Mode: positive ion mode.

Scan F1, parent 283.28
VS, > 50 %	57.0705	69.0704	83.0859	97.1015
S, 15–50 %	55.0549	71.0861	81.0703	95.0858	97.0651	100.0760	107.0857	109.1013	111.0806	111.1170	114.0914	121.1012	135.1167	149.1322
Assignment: Small ions: 83.0859 C6H11+, 81.0703 C6H9+, 71.0861 C5H11+, 69.0704 C5H9+. Eluted at 450 s.

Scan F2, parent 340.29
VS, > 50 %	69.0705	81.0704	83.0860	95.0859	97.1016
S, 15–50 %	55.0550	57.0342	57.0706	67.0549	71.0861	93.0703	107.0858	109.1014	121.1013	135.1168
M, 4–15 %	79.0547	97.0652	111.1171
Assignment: Small ions: 111.1171 C8H15+, 109.1014 C8H13+, 107.0858 C8H11+, 97.1016 C7H13+, 97.0652 C6H9O+, 95.0859 C7H11+, 93.0703 C7H9+, 83.0860 C6H11+, 81.0704 C6H9+, 79.0547 C6H7+, 71.0861 C5H11+, 69.0705 C5H9+, 67.0549 C5H7+. Eluted at 451 s.

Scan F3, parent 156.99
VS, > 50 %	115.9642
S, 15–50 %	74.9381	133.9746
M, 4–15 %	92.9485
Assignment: Likely inorganic or metal-containing ion. Confidence 0.80. Eluted at 455 s.

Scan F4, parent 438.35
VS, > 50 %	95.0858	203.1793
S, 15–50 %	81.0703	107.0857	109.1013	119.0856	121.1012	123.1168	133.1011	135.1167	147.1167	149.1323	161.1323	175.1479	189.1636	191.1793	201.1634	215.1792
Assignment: Small ions: 161.1323 C12H17+, 149.1323 C11H17+, 147.1167 C11H15+, 123.1168 C9H15+, 119.0856 C9H11+, 109.1013 C8H13+, 107.0857 C8H11+, 95.0858 C7H11+, 81.0703 C6H9+. Eluted at 457 s.

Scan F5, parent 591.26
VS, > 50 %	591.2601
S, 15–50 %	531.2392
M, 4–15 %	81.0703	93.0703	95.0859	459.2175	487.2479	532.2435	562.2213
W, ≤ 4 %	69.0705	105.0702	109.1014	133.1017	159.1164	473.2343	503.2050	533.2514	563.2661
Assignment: Small ions: 109.1014 C8H13+, 95.0859 C7H11+, 93.0703 C7H9+, 81.0703 C6H9+, 69.0705 C5H9+. Eluted at 459 s.

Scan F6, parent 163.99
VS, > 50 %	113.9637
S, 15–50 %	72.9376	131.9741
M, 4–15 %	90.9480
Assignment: Likely inorganic or metal-containing ion. Confidence 0.80. Eluted at 462 s.

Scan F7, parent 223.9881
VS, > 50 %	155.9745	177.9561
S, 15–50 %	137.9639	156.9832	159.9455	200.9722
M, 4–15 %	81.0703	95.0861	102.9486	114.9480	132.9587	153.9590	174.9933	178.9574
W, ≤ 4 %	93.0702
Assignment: Likely inorganic or metal-containing ion. Confidence 0.80. Eluted at 462 s.

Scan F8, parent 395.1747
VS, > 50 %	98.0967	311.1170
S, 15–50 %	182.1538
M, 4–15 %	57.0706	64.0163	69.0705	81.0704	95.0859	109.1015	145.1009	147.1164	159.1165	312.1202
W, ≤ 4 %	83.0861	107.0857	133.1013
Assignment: Small ions: 98.0967 C6H12N+, 95.0859 C7H11+, 81.0704 C6H9+. Eluted at 462 s.

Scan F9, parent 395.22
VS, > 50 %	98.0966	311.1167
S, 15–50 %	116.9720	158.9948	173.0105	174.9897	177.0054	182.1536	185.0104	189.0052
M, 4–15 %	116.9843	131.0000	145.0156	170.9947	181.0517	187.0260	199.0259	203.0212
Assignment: Small ions: 98.0966 C6H12N+. Eluted at 464 s.

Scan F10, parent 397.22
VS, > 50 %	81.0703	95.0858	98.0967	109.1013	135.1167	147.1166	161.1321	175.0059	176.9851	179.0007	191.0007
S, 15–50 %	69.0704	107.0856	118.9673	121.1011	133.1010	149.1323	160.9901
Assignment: Small ions: 149.1323 C11H17+, 147.1166 C11H15+, 109.1013 C8H13+, 107.0856 C8H11+, 98.0967 C6H12N+, 95.0858 C7H11+, 81.0703 C6H9+, 69.0704 C5H9+. Eluted at 464 s.

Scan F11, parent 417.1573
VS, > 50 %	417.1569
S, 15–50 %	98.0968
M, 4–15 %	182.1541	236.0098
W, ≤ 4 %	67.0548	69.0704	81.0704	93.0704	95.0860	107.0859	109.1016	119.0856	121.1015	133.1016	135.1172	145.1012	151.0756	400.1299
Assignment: Small ions: 151.0756 C9H11O2+, 119.0856 C9H11+, 109.1016 C8H13+, 107.0859 C8H11+, 98.0968 C6H12N+, 95.0860 C7H11+, 93.0704 C7H9+, 81.0704 C6H9+, 69.0704 C5H9+. Eluted at 464 s.

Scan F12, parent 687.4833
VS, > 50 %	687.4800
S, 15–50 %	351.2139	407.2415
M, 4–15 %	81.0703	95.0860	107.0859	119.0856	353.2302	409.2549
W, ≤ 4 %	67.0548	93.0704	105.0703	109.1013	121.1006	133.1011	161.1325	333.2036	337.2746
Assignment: Small ions: 161.1325 C12H17+, 119.0856 C9H11+, 109.1013 C8H13+, 107.0859 C8H11+, 105.0703 C8H9+, 95.0860 C7H11+, 93.0704 C7H9+, 81.0703 C6H9+, 67.0548 C5H7+. Eluted at 464 s.

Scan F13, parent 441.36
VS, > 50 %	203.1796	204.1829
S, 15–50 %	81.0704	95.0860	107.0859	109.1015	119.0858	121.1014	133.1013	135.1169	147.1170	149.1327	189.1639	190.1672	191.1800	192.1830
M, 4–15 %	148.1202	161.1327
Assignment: Small ions: 161.1327 C12H17+, 149.1327 C11H17+, 147.1170 C11H15+, 119.0858 C9H11+, 109.1015 C8H13+, 107.0859 C8H11+, 95.0860 C7H11+, 81.0704 C6H9+. Eluted at 465 s.

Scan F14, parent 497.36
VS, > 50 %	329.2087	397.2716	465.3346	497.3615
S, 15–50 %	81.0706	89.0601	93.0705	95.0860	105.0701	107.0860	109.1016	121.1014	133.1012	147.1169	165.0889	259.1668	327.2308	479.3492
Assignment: Small ions: 147.1169 C11H15+, 109.1016 C8H13+, 107.0860 C8H11+, 105.0701 C8H9+, 95.0860 C7H11+, 93.0705 C7H9+, 89.0601 C4H9O2+. Eluted at 465 s.

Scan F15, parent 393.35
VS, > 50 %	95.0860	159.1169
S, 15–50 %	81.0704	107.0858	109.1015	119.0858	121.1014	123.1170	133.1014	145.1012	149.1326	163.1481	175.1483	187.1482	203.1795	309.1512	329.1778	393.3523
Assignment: Small ions: 163.1481 C12H19+, 159.1169 C12H15+, 149.1326 C11H17+, 145.1012 C11H13+, 123.1170 C9H15+, 119.0858 C9H11+, 109.1015 C8H13+, 107.0858 C8H11+, 95.0860 C7H11+, 81.0704 C6H9+. Eluted at 466 s.

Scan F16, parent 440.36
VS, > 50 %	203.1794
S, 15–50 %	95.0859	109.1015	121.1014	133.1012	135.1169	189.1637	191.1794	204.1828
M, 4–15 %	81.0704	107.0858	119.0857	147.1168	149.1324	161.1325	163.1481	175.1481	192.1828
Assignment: Best ion formula, uncertain: C30H47O2+. The selected precursor is its M+1 isotope peak. Confidence 0.87. Eluted at 466 s.

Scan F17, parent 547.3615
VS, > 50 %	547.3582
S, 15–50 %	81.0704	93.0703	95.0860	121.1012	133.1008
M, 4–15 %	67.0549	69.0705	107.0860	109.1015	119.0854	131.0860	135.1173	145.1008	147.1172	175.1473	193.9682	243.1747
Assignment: Small ions: 147.1172 C11H15+, 131.0860 C10H11+, 119.0854 C9H11+, 109.1015 C8H13+, 107.0860 C8H11+, 95.0860 C7H11+, 93.0703 C7H9+, 81.0704 C6H9+, 69.0705 C5H9+. Eluted at 466 s.

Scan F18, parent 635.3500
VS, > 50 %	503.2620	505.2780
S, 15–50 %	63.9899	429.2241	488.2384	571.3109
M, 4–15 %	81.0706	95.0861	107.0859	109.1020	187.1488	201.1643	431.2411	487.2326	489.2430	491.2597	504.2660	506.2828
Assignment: Small ions: 107.0859 C8H11+, 95.0861 C7H11+. Eluted at 466 s.

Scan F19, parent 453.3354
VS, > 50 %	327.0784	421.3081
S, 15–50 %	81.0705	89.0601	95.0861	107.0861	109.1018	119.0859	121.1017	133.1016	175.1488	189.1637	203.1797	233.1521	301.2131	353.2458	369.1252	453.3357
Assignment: Small ions: 119.0859 C9H11+, 109.1018 C8H13+, 107.0861 C8H11+, 95.0861 C7H11+, 89.0601 C4H9O2+, 81.0705 C6H9+. Eluted at 466 s.

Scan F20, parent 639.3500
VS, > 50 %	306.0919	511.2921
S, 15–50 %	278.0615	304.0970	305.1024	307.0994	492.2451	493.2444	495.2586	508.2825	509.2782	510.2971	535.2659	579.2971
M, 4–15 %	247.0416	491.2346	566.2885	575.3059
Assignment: Unassigned. Eluted at 467 s.

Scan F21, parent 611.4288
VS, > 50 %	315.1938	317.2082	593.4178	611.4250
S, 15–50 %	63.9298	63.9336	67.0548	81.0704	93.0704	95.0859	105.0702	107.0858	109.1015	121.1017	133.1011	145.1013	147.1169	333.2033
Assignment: Small ions: 147.1169 C11H15+, 145.1013 C11H13+, 109.1015 C8H13+, 107.0858 C8H11+, 105.0702 C8H9+, 95.0859 C7H11+, 93.0704 C7H9+, 81.0704 C6H9+, 67.0548 C5H7+. Eluted at 467 s.

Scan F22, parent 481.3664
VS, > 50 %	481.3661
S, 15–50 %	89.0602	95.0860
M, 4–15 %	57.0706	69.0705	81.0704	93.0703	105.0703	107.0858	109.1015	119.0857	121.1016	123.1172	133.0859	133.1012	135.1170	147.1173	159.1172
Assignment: Small ions: 159.1172 C12H15+, 147.1173 C11H15+, 123.1172 C9H15+, 119.0857 C9H11+, 109.1015 C8H13+, 107.0858 C8H11+, 105.0703 C8H9+, 95.0860 C7H11+, 93.0703 C7H9+, 89.0602 C4H9O2+, 81.0704 C6H9+, 69.0705 C5H9+. Eluted at 467 s.

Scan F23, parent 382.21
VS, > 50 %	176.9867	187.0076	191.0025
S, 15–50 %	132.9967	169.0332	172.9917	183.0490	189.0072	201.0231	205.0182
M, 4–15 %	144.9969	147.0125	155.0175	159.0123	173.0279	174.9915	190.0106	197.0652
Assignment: Likely calcium adduct ion: CaC13H34N4O6+. Confidence 0.57. Eluted at 468 s.

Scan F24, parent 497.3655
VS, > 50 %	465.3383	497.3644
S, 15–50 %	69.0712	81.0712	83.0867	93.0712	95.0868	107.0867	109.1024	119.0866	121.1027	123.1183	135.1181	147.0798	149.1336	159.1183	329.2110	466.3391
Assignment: Not annotated. Eluted at 469 s.

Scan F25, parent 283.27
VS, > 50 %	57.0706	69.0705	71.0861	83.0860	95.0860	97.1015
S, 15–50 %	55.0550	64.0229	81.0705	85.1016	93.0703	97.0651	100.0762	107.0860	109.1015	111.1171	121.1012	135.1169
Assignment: Small ions: 83.0860 C6H11+, 81.0705 C6H9+, 71.0861 C5H11+, 69.0705 C5H9+. Eluted at 469 s.

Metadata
Species: Euphorbiaceae
Mass spectrometer: Q-Exactive Plus
Preparation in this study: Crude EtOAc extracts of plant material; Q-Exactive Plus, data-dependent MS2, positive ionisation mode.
Run details: setting: New Caledonia; material: plant crude extract; extract: ethyl acetate; method: Q-Exactive Plus, ddMS2, positive mode
Data set: New Caledonian Euphorbiaceae part1
